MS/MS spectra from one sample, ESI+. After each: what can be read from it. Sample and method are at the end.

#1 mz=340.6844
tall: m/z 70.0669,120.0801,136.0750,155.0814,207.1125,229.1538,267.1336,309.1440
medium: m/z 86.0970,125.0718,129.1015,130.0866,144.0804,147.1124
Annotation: Small ions: 130.0866 C6H12NO2+. RT = 1.4 min

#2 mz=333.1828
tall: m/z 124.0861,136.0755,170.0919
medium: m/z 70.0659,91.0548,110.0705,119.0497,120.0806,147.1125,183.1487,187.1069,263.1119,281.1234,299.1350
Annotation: Small ions: 124.0861 C6H10N3+, 110.0705 C5H8N3+. Often a marker: 110.0705 (histidine immonium); isomers are possible. RT = 2.2 min

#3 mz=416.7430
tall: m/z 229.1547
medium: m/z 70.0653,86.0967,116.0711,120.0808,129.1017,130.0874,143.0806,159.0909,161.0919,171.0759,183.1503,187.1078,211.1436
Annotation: Small ions: 171.0759 C7H11N2O3+, 161.0919 C6H13N2O3+, 159.0909 C10H11N2+, 143.0806 C6H11N2O2+, 116.0711 C5H10NO2+, 86.0967 C5H12N+, 70.0653 C4H8N+. Often a marker: 159.0909 (tryptophan immonium), 86.0967 (leucine or isoleucine immonium), 70.0653 (proline immonium); isomers are possible. RT = 2.0 min

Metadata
Species: Mus musculus
Acquired on: impact
Method: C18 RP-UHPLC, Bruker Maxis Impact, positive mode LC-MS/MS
